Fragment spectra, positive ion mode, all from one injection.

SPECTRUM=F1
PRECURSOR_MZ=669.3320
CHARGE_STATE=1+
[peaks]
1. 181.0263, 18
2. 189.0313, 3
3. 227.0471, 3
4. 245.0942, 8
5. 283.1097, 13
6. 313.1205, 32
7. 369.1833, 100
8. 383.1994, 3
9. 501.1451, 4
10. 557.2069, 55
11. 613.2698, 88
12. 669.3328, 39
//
Mass differences fit C4H8 to 613.2698. Ranked ion formulas (unconfirmed): C34H55O9P2+ 0.23. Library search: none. Retention time: 533 s.

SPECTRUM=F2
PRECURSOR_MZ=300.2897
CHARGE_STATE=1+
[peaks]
1. 95.0854, 14 C7H11+
2. 97.1008, 4
3. 109.1011, 8 C8H13+
4. 123.1168, 7 C9H15+
5. 239.2368, 9 C16H31O+
6. 282.2797, 29 C18H36NO+
7. 283.2634, 98 C18H35O2+
8. 300.2899, 100 C18H38NO2+ precursor
//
Likely Palmitoylethanolamide, CCCCCCCCCCCCCCCC(=O)NCCO or a close isomer (C18H37NO2, [M+H]+). Class: Organonitrogen compounds. Retention time: 534 s.
Ranked candidates for C18H37NO2 [M+H]+: Palmitoylethanolamide, CCCCCCCCCCCCCCCC(=O)NCCO 75%; 2-aminoethyl hexadecanoate, CCCCCCCCCCCCCCCC(=O)OCCN 4%; something else 21%

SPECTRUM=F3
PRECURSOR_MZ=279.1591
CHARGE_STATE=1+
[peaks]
1. 149.0235, 100 C8H5O3+
2. 279.1571, 10 C16H23O4+ precursor
//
[M+H]+ of C16H22O4; a weak lead is Dibutyl phthalate, CCCCOC(=O)c1ccccc1C(=O)OCCCC or something close to it. Class: Benzene and substituted derivatives. Retention time: 539 s.
Ranked candidates for C16H22O4 [M+H]+: Dibutyl phthalate, CCCCOC(=O)c1ccccc1C(=O)OCCCC 36%; Octyl hydrogen phthalate, CCCCCCCCOC(=O)c1ccccc1C(=O)O 5%; Diisobutyl phthalate, CC(C)COC(=O)c1ccccc1C(=O)OCC(C)C 5%; something else 54%

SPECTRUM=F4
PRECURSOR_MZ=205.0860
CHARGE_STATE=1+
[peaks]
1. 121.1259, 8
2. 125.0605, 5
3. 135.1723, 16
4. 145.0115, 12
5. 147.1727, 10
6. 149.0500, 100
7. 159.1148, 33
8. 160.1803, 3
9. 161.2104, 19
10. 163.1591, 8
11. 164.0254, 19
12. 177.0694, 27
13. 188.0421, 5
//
Tentative composition C12H13O3+. This scan alone may not settle the call. Some main peaks are unassigned, so the spectrum may be mixed. Retention time: 547 s.

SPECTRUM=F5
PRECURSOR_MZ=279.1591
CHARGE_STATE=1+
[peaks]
1. 149.0236, 100 C8H5O3+
2. 279.1557, 7
//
[M+H]+ of C16H22O4; a weak lead is Dibutyl phthalate, CCCCOC(=O)c1ccccc1C(=O)OCCCC or something close to it. Class: Benzene and substituted derivatives. Retention time: 549 s.
Ranked candidates for C16H22O4 [M+H]+: Dibutyl phthalate, CCCCOC(=O)c1ccccc1C(=O)OCCCC 52%; Diisobutyl phthalate, CC(C)COC(=O)c1ccccc1C(=O)OCC(C)C 4%; Octyl hydrogen phthalate, CCCCCCCCOC(=O)c1ccccc1C(=O)O 3%; something else 41%

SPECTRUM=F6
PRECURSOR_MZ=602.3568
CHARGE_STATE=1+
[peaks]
1. 166.0226, 29 C4H5N3NaO3+
2. 219.1746, 21 C15H23O+ (piece *Cc1cc(C(C)(C)C)c(O)c(C(C)(C)C)c1)
3. 241.1569, 3 C15H22NaO+
4. 384.1899, 24 C19H27N3NaO4+
5. 602.3570, 100 C34H49N3NaO5+ precursor
//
Likely Cn1c(=O)n(Cc2cc(C(C)(C)C)c(O)c(C(C)(C)C)c2)c(=O)n(Cc2cc(C(C)(C)C)c(O)c(C(C)(C)C)c2)c1=O (C34H49N3O5, [M+Na]+). Class: Benzene and substituted derivatives. Retention time: 553 s.
Ranked candidates for C34H49N3O5 [M+Na]+: Cn1c(=O)n(Cc2cc(C(C)(C)C)c(O)c(C(C)(C)C)c2)c(=O)n(Cc2cc(C(C)(C)C)c(O)c(C(C)(C)C)c2)c1=O 77%; something else 23%

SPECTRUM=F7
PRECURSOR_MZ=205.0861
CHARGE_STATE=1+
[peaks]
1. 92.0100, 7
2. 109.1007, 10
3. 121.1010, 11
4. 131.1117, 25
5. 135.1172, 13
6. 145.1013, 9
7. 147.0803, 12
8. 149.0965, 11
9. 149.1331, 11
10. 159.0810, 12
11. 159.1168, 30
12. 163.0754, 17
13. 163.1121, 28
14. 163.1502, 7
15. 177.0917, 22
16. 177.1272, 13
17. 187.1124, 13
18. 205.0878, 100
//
Tentative composition C12H13O3+. This scan alone may not settle the call. Retention time: 558 s.

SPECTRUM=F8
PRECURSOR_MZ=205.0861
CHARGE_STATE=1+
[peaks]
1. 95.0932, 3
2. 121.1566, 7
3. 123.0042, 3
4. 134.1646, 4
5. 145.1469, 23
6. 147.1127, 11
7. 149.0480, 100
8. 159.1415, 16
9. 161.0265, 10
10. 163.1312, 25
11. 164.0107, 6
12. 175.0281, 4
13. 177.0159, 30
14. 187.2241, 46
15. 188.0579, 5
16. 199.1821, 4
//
Tentative composition C12H13O3+. This scan alone may not settle the call. Some main peaks are unassigned, so the spectrum may be mixed. Retention time: 559 s.

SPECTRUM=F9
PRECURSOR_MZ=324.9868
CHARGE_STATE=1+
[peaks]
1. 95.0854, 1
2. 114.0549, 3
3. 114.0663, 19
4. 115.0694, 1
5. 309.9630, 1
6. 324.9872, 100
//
By mass alone: 114.0663 C4H8N3O+, 114.0549 C5H8NO2+. No confident formula. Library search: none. Retention time: 566 s.

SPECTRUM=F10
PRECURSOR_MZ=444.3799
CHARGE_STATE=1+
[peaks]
1. 90.0545, 4 C3H8NO2+
2. 132.0769, 94 C4H10N3O2+
3. 180.0387, 3
4. 234.1006, 7
5. 325.3333, 3
6. 342.2758, 100 C18H36N3O3+
//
Tentative composition C24H50N3O4+. This scan alone may not settle the call. Retention time: 579 s.

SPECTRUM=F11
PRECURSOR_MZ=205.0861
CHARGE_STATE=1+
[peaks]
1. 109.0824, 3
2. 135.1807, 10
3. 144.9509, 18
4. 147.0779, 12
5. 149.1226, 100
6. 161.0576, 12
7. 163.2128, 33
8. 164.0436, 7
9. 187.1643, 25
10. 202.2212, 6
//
Tentative composition C12H13O3+. This scan alone may not settle the call. Some main peaks are unassigned, so the spectrum may be mixed. Retention time: 587 s.

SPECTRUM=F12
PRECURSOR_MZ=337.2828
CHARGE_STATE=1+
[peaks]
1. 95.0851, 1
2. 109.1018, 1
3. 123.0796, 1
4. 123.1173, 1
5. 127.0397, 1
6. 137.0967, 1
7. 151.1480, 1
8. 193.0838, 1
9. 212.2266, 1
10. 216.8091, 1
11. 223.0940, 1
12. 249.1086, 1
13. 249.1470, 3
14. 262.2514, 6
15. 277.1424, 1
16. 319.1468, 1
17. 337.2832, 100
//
Mass differences fit C2H5NO2 to 262.2514. By mass alone: 137.0967 C9H13O+, 127.0397 C6H7O3+, 123.1173 C9H15+, 109.1018 C8H13+, 95.0851 C7H11+. No confident formula. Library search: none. Retention time: 588 s.

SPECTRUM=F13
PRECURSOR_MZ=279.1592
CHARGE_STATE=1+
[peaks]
1. 149.0235, 100 C8H5O3+
//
[M+H]+ of C16H22O4; a weak lead is Dibutyl phthalate, CCCCOC(=O)c1ccccc1C(=O)OCCCC or something close to it. Class: Benzene and substituted derivatives. Retention time: 590 s.
Ranked candidates for C16H22O4 [M+H]+: Dibutyl phthalate, CCCCOC(=O)c1ccccc1C(=O)OCCCC 36%; Diisobutyl phthalate, CC(C)COC(=O)c1ccccc1C(=O)OCC(C)C 5%; Octyl hydrogen phthalate, CCCCCCCCOC(=O)c1ccccc1C(=O)O 5%; something else 54%

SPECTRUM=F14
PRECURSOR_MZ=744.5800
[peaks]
1. 97.1010, 7 C7H13+
2. 104.1071, 4
3. 111.1168, 5 C8H15+
4. 117.0912, 12 C6H13O2+
5. 131.0705, 5 C6H11O3+
6. 133.0861, 100 C6H13O3+
7. 175.0975, 3
8. 177.1123, 35 C8H17O4+
9. 184.0727, 4
10. 221.1388, 5 C10H21O5+
11. 313.3100, 6 C20H41O2+
12. 561.4152, 3
//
[M+NH4]+ of C38H78O12; a weak lead is CCCCCCCCCCCCCCCCOCCOCCOCCOCCOCCOCCOCCOCCOCCOCCOCCO or something close to it. Class: Organooxygen compounds. Retention time: 592 s.
Ranked candidates for C38H78O12 [M+NH4]+: CCCCCCCCCCCCCCCCOCCOCCOCCOCCOCCOCCOCCOCCOCCOCCOCCO 62%; something else 38%

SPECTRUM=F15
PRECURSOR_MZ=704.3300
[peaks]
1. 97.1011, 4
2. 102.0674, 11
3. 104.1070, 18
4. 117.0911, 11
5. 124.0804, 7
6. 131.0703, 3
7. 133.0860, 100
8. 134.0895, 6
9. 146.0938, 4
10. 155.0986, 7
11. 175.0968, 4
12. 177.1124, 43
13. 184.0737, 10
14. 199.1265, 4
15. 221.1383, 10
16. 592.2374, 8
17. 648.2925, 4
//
By mass alone: 133.0860 C6H13O3+, 117.0911 C6H13O2+, 104.1070 C5H14NO+. No confident formula. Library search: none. Retention time: 600 s.

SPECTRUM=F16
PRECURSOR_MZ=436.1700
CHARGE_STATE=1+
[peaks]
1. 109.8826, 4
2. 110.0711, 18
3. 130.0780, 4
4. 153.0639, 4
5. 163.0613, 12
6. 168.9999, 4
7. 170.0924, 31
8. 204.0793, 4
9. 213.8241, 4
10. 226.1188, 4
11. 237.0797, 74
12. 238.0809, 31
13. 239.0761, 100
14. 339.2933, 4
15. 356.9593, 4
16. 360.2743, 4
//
By mass alone: 170.0924 C7H12N3O2+, 110.0711 C5H8N3+. No confident formula. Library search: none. Retention time: 606 s.

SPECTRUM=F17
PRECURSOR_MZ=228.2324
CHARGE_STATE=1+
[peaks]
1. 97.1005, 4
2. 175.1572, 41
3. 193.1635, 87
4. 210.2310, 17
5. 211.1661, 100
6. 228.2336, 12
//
Ion formula C14H30NO+; adduct and structure open. This scan alone may not settle the call. Some main peaks are unassigned, so the spectrum may be mixed. Retention time: 610 s.

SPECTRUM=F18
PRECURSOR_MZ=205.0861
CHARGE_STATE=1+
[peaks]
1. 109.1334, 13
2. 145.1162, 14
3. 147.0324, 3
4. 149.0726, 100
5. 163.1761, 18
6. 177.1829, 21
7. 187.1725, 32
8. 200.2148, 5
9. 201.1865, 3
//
Ion formula C12H13O3+; adduct and structure open. This scan alone may not settle the call. Some main peaks are unassigned, so the spectrum may be mixed. Retention time: 611 s.

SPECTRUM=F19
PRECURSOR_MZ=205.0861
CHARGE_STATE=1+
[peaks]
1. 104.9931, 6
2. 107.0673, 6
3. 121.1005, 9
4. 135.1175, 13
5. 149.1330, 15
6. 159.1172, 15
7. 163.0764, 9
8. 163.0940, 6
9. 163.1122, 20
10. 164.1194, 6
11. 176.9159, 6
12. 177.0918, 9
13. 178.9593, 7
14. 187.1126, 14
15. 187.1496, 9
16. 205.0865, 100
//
Tentative composition C12H13O3+. This scan alone may not settle the call. Retention time: 623 s.

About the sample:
Instrument: LTQ Velos ETD
This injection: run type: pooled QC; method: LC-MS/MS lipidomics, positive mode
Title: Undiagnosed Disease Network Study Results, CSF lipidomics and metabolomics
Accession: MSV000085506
